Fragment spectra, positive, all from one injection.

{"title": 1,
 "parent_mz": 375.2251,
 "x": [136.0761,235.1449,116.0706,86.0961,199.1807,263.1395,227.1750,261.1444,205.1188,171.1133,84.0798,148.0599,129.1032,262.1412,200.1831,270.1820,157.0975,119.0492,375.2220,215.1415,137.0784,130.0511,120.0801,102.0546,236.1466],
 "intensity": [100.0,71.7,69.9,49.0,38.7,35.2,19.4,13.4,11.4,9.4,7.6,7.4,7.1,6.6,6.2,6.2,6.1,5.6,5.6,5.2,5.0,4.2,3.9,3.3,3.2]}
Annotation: C16H31N4O6+; most likely C16H30N4O6 as [M+H]+. No structure assigned. Retention time: 77 s.
Assigned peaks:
- 84.0798 C5H10N+
- 86.0961 C5H12N+
- 116.0706 C5H10NO2+
- 119.0492 C8H7O+
- 136.0761 C8H10NO+
- 148.0599 C5H10NO4+
- 157.0975 C7H13N2O2+
- 171.1133 C8H15N2O2+
- 199.1807 C11H23N2O+ loss of C5H8N2O5
- 205.1188 C8H17N2O4+ loss of C8H14N2O2
- 227.1750 C12H23N2O2+ loss of C4H8N2O4
- 235.1449 C13H19N2O2+ loss of C3H12N2O4
- 261.1444 C11H21N2O5+ loss of C5H10N2O
- 263.1395 C14H19N2O3+ loss of C2H12N2O3
- 270.1820 C13H24N3O3+ loss of C3H7NO3
- 375.2220 C16H31N4O6+ (precursor)

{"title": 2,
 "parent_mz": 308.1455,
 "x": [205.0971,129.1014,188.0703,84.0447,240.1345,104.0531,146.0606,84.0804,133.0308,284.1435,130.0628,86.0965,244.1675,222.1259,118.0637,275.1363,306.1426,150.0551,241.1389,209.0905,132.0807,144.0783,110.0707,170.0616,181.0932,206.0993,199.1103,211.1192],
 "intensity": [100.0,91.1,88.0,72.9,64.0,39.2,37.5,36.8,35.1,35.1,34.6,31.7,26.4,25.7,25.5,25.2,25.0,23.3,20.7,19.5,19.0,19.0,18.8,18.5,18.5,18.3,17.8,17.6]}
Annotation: Fragments with one fitting formula: 132.0807 C9H10N+, 110.0707 C5H8N3+, 86.0965 C5H12N+, 84.0804 C5H10N+, 84.0447 C4H6NO+. Retention time: 77 s.

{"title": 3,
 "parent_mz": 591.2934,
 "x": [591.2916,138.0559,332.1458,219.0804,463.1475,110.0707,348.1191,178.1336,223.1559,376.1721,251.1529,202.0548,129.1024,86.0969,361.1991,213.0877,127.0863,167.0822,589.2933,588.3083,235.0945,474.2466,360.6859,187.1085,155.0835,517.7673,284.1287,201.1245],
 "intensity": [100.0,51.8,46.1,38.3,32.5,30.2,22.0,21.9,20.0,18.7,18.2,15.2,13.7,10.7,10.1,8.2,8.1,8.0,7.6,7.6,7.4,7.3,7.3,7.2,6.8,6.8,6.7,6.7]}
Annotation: Fragments with one fitting formula: 129.1024 C6H13N2O+, 110.0707 C5H8N3+, 86.0969 C5H12N+. Retention time: 77 s.

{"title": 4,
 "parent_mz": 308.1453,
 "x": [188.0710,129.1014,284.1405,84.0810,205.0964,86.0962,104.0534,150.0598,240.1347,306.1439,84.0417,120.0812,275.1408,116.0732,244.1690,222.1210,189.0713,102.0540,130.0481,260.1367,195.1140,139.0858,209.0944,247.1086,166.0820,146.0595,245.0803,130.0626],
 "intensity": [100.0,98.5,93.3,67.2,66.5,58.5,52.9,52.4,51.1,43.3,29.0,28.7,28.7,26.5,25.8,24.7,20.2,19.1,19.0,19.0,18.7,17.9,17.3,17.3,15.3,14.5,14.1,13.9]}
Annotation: Fragments with one fitting formula: 120.0812 C8H10N+, 102.0540 C4H8NO2+, 86.0962 C5H12N+, 84.0810 C5H10N+. Retention time: 78 s.

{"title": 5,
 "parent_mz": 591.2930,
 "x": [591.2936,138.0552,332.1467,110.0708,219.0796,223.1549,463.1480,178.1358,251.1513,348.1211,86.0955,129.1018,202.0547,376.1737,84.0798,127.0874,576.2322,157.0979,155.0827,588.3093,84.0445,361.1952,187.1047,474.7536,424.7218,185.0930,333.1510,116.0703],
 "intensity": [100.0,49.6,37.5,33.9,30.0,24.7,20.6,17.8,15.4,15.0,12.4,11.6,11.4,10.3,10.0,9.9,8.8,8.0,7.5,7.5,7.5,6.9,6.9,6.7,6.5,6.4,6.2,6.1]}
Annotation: Fragments with one fitting formula: 138.0552 C7H8NO2+, 127.0874 C6H11N2O+, 116.0703 C5H10NO2+, 110.0708 C5H8N3+, 86.0955 C5H12N+, 84.0798 C5H10N+, 84.0445 C4H6NO+. Retention time: 78 s.

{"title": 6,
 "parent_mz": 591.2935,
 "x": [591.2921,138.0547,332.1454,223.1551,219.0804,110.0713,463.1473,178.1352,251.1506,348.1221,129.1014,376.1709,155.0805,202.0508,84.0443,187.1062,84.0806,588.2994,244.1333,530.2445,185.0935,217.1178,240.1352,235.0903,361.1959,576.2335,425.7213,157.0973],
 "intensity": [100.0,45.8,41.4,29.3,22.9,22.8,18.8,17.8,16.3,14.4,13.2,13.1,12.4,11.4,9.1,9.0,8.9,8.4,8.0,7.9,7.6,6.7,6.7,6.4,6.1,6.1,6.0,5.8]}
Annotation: Fragments with one fitting formula: 84.0806 C5H10N+, 84.0443 C4H6NO+. Retention time: 80 s.

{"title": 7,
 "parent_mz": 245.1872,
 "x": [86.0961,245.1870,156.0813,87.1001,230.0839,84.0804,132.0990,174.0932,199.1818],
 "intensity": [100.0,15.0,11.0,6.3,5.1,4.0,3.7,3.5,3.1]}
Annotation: Likely Leucylleucine, CC(C)CC(N)C(=O)NC(CC(C)C)C(=O)O or a close isomer (C12H24N2O3, [M+H]+). Class: Carboxylic acids and derivatives. Retention time: 80 s.
Assigned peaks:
- 86.0961 C5H12N+ loss of C7H13NO3
- 245.1870 C12H25N2O3+ (precursor)

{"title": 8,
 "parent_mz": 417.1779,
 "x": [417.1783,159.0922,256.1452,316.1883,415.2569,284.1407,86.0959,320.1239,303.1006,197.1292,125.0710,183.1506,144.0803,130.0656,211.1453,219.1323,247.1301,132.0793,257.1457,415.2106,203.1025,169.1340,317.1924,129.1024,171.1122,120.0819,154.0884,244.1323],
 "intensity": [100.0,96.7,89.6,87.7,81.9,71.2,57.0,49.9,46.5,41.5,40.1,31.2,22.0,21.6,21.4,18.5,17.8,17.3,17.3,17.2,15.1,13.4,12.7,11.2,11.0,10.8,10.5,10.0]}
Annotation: Likely O=C(O)CC(NC(=O)C(Cc1c[nH]c2ccccc12)NC(=O)C1CCCN1)C(=O)O or a close isomer (C20H24N4O6, [M+H]+). Retention time: 81 s.
Assigned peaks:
- 86.0959 C5H12N+
- 125.0710 C6H9N2O+
- 129.1024 C6H13N2O+
- 130.0656 C9H8N+
- 144.0803 C10H10N+
- 159.0922 C10H11N2+
- 169.1340 C9H17N2O+
- 171.1122 C8H15N2O2+
- 197.1292 C10H17N2O2+
- 203.1025 C8H15N2O4+
- 219.1323 C9H19N2O4+ loss of C11H6N2O2
- 244.1323 C15H18NO2+ loss of C5H7N3O4
- 247.1301 C10H19N2O5+ loss of C10H6N2O
- 256.1452 C15H18N3O+ loss of C5H7NO5
- 303.1006 C18H13N3O2+•
- 316.1883 C17H24N4O2+•
- 320.1239 C15H18N3O5+ loss of C5H7NO
- 417.1783 C20H25N4O6+ (precursor)
Structure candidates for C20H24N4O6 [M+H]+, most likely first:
- O=C(O)CC(NC(=O)C(Cc1c[nH]c2ccccc12)NC(=O)C1CCCN1)C(=O)O, p=0.76
- not listed, p=0.24

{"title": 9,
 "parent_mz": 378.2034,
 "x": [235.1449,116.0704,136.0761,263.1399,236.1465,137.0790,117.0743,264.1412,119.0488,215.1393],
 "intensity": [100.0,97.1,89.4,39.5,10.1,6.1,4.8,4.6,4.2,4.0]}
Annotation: Likely Tyr-Val-Pro, CC(C)C(NC(=O)C(N)Cc1ccc(O)cc1)C(=O)N1CCCC1C(=O)O or a close isomer (C19H27N3O5, [M+H]+). Class: Carboxylic acids and derivatives. Retention time: 81 s.
Assigned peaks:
- 116.0704 C5H10NO2+
- 119.0488 C8H7O+
- 136.0761 C8H10NO+
- 235.1449 C13H19N2O2+ loss of C6H9NO3
- 263.1399 C14H19N2O3+ loss of C5H9NO2
Structure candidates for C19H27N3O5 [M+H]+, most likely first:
- Tyr-Val-Pro, CC(C)C(NC(=O)C(N)Cc1ccc(O)cc1)C(=O)N1CCCC1C(=O)O, p=0.70
- Val-Tyr-Pro, CC(C)C(N)C(=O)NC(Cc1ccc(O)cc1)C(=O)N1CCCC1C(=O)O, p=0.12
- not listed, p=0.18

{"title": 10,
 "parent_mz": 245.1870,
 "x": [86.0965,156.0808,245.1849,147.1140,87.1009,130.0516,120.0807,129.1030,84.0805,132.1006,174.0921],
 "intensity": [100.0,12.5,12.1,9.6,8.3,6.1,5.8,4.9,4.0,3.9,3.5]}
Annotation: Likely Leucylleucine, CC(C)CC(N)C(=O)NC(CC(C)C)C(=O)O or a close isomer (C12H24N2O3, [M+H]+). Class: Carboxylic acids and derivatives. Retention time: 81 s.
Assigned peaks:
- 86.0965 C5H12N+ loss of C7H13NO3
- 120.0807 C8H10N+ loss of C4H15NO3
- 129.1030 C6H13N2O+ loss of C6H12O2
- 245.1849 C12H25N2O3+ (precursor)

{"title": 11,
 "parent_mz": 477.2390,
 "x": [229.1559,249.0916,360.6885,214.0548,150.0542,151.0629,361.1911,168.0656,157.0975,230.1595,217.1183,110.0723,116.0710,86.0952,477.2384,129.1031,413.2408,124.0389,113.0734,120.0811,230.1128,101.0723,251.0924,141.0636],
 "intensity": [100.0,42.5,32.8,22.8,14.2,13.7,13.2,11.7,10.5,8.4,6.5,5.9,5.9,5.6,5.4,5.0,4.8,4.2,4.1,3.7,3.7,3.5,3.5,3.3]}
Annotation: C20H37N4O7S+; most likely C20H36N4O7S as [M+H]+. No structure assigned. Class: Polypeptides. Retention time: 82 s.
Assigned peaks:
- 116.0710 C5H10NO2+
- 124.0389 C6H6NO2+
- 129.1031 C6H13N2O+
- 150.0542 C8H8NO2+
- 151.0629 C8H9NO2+•
- 157.0975 C7H13N2O2+
- 168.0656 C8H10NO3+
- 217.1183 C9H17N2O4+
- 229.1559 C11H21N2O3+
- 361.1911 C15H29N4O4S+ loss of C5H8O3
- 477.2384 C20H37N4O7S+ (precursor)
Structure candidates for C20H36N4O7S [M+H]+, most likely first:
- CCC(C)C(NC(=O)C1CCCN1C(=O)C(CCS(C)=O)NC(=O)C(N)C(C)O)C(=O)O (in silico), p=0.08
- CC(C)CC(NC(=O)C1CCCN1C(=O)C(CCS(C)=O)NC(=O)C(N)C(C)O)C(=O)O (in silico), p=0.03
- not listed, p=0.89

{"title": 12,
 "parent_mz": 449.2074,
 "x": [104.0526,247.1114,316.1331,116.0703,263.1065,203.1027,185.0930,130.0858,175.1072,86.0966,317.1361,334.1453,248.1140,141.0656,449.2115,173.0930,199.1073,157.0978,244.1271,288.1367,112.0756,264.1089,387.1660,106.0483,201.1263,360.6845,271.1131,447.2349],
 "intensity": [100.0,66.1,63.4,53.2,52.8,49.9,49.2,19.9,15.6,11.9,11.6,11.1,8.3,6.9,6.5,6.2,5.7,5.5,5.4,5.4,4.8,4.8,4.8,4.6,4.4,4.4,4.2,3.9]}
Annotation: Likely CSCCC(NC(=O)C(NC(=O)C(N)C(C)O)C(C)O)C(=O)N1CCCC1C(=O)O or a close isomer (C18H32N4O7S, [M+H]+). Class: Carboxylic acids and derivatives. Retention time: 82 s.
Assigned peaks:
- 86.0966 C5H12N+
- 104.0526 C4H10NS+
- 112.0756 C6H10NO+
- 116.0703 C5H10NO2+
- 130.0858 C6H12NO2+
- 141.0656 C6H9N2O2+
- 157.0978 C7H13N2O2+
- 173.0930 C7H13N2O3+
- 175.1072 C7H15N2O3+
- 185.0930 C8H13N2O3+
- 199.1073 C9H15N2O3+
- 201.1263 C14H17O+
- 203.1027 C8H15N2O4+
- 247.1114 C10H19N2O3S+
- 263.1065 C10H19N2O4S+ loss of C8H14N2O3
- 288.1367 C12H22N3O3S+ loss of C6H11NO4
- 316.1331 C13H22N3O4S+ loss of C5H11NO3
Structure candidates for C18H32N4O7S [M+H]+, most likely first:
- CSCCC(NC(=O)C(NC(=O)C(N)C(C)O)C(C)O)C(=O)N1CCCC1C(=O)O, p=0.77
- not listed, p=0.23

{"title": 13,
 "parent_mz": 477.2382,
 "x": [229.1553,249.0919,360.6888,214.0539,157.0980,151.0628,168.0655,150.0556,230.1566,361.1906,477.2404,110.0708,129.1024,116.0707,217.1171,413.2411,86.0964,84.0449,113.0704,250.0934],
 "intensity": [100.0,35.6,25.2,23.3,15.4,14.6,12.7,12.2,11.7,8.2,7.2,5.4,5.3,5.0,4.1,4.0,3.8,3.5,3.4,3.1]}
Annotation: C20H37N4O7S+; most likely C20H36N4O7S as [M+H]+. No structure assigned. Class: Polypeptides. Retention time: 82 s.
Assigned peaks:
- 110.0708 C5H8N3+
- 116.0707 C5H10NO2+
- 129.1024 C6H13N2O+
- 150.0556 C8H8NO2+
- 151.0628 C8H9NO2+•
- 157.0980 C7H13N2O2+
- 168.0655 C8H10NO3+
- 214.0539 C9H12NO3S+
- 217.1171 C9H17N2O4+
- 229.1553 C11H21N2O3+
- 249.0919 C17H13O2+
- 361.1906 C15H29N4O4S+ loss of C5H8O3
- 477.2404 C20H37N4O7S+ (precursor)
Structure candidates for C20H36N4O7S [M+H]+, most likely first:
- CCC(C)C(NC(=O)C1CCCN1C(=O)C(CCS(C)=O)NC(=O)C(N)C(C)O)C(=O)O (in silico), p=0.08
- CC(C)CC(NC(=O)C1CCCN1C(=O)C(CCS(C)=O)NC(=O)C(N)C(C)O)C(=O)O (in silico), p=0.03
- not listed, p=0.89

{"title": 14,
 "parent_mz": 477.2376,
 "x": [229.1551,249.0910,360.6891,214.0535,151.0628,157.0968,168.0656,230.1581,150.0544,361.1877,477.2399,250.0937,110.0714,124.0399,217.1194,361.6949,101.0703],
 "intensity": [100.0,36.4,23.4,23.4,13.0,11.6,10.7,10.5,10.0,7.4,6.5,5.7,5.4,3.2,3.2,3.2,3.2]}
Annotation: C20H37N4O7S+; most likely C20H36N4O7S as [M+H]+. No structure assigned. Class: Polypeptides. Retention time: 83 s.
Assigned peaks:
- 110.0714 C5H8N3+
- 150.0544 C8H8NO2+
- 151.0628 C8H9NO2+•
- 157.0968 C7H13N2O2+
- 168.0656 C8H10NO3+
- 214.0535 C9H12NO3S+
- 229.1551 C11H21N2O3+
- 477.2399 C20H37N4O7S+ (precursor)
Structure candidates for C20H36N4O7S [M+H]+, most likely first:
- CCC(C)C(NC(=O)C1CCCN1C(=O)C(CCS(C)=O)NC(=O)C(N)C(C)O)C(=O)O (in silico), p=0.08
- CC(C)CC(NC(=O)C1CCCN1C(=O)C(CCS(C)=O)NC(=O)C(N)C(C)O)C(=O)O (in silico), p=0.03
- not listed, p=0.89

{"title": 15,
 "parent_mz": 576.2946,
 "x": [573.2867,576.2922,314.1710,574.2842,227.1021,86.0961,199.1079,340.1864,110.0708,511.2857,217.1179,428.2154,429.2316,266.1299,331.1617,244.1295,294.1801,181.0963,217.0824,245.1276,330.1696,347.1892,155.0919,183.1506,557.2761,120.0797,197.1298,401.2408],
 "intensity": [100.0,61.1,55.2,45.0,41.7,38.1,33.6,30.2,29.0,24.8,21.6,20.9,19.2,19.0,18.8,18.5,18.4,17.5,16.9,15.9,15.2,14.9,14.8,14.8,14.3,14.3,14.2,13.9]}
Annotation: Fragments with one fitting formula: 155.0919 C6H11N4O+, 110.0708 C5H8N3+, 86.0961 C5H12N+. Retention time: 84 s.

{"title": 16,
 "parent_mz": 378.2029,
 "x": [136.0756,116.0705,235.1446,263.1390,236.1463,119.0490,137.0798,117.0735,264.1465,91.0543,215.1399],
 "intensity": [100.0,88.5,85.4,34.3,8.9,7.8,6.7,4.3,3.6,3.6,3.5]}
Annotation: Likely Tyr-Val-Pro, CC(C)C(NC(=O)C(N)Cc1ccc(O)cc1)C(=O)N1CCCC1C(=O)O or a close isomer (C19H27N3O5, [M+H]+). Class: Carboxylic acids and derivatives. Retention time: 85 s.
Assigned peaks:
- 116.0705 C5H10NO2+
- 119.0490 C8H7O+
- 136.0756 C8H10NO+
- 235.1446 C13H19N2O2+ loss of C6H9NO3
- 263.1390 C14H19N2O3+ loss of C5H9NO2
Structure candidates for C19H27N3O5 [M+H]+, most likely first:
- Tyr-Val-Pro, CC(C)C(NC(=O)C(N)Cc1ccc(O)cc1)C(=O)N1CCCC1C(=O)O, p=0.78
- not listed, p=0.22

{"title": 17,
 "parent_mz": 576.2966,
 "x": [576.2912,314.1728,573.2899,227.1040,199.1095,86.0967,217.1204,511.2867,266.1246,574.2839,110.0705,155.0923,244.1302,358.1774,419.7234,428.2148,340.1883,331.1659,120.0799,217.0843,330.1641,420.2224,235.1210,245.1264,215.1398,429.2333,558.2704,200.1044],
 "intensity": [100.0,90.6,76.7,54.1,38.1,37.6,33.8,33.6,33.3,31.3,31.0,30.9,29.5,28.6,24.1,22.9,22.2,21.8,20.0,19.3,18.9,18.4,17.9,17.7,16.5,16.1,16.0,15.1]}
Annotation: Fragments with one fitting formula: 155.0923 C6H11N4O+, 120.0799 C8H10N+, 110.0705 C5H8N3+, 86.0967 C5H12N+. Retention time: 86 s.

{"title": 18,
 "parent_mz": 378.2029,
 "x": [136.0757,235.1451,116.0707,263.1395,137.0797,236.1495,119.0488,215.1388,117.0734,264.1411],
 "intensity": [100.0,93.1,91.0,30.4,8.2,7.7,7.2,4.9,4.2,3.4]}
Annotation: Likely Tyr-Val-Pro, CC(C)C(NC(=O)C(N)Cc1ccc(O)cc1)C(=O)N1CCCC1C(=O)O or a close isomer (C19H27N3O5, [M+H]+). Class: Carboxylic acids and derivatives. Retention time: 87 s.
Assigned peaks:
- 116.0707 C5H10NO2+
- 119.0488 C8H7O+
- 136.0757 C8H10NO+
- 215.1388 C10H19N2O3+ loss of C9H9NO2
- 235.1451 C13H19N2O2+ loss of C6H9NO3
- 263.1395 C14H19N2O3+ loss of C5H9NO2
Structure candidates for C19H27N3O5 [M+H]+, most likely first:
- Tyr-Val-Pro, CC(C)C(NC(=O)C(N)Cc1ccc(O)cc1)C(=O)N1CCCC1C(=O)O, p=0.70
- Val-Tyr-Pro, CC(C)C(N)C(=O)NC(Cc1ccc(O)cc1)C(=O)N1CCCC1C(=O)O, p=0.12
- not listed, p=0.18

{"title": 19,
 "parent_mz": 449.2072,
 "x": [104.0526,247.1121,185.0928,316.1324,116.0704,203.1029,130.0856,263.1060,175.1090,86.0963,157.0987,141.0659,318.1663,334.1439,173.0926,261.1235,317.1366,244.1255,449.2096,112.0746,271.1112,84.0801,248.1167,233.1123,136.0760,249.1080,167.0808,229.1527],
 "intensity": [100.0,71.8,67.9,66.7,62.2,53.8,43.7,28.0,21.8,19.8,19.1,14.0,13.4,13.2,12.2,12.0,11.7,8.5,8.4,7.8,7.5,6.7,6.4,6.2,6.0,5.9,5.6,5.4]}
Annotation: Likely CSCCC(NC(=O)C(NC(=O)C(N)C(C)O)C(C)O)C(=O)N1CCCC1C(=O)O or a close isomer (C18H32N4O7S, [M+H]+). Class: Carboxylic acids and derivatives. Retention time: 87 s.
Assigned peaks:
- 84.0801 C5H10N+
- 86.0963 C5H12N+
- 104.0526 C4H10NS+
- 116.0704 C5H10NO2+
- 130.0856 C6H12NO2+
- 136.0760 C8H10NO+
- 141.0659 C6H9N2O2+
- 167.0808 C8H11N2O2+
- 173.0926 C7H13N2O3+
- 185.0928 C8H13N2O3+
- 203.1029 C8H15N2O4+
- 233.1123 C9H17N2O5+
- 247.1121 C10H19N2O3S+
- 249.1080 C9H17N2O6+
- 263.1060 C10H19N2O4S+ loss of C8H14N2O3
- 271.1112 C12H19N2O3S+ loss of C6H14N2O4
- 316.1324 C13H22N3O4S+ loss of C5H11NO3
- 318.1663 C13H24N3O6+ loss of C5H9NOS
- 334.1439 C13H24N3O5S+ loss of C5H9NO2
- 449.2096 C18H33N4O7S+ (precursor)
Structure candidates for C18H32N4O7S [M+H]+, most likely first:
- CSCCC(NC(=O)C(NC(=O)C(N)C(C)O)C(C)O)C(=O)N1CCCC1C(=O)O, p=0.77
- not listed, p=0.23

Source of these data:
Organism or sample type: Escherichia coli
Acquired on: maXis 4G
Preparation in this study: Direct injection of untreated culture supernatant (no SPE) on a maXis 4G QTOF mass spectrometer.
Material: culture supernatant
Method: direct injection, maXis 4G
Extract: untreated, no SPE
Setting: American Gut bloom isolates
Dataset: AMG Bloom Attack untreated supernatant
Repository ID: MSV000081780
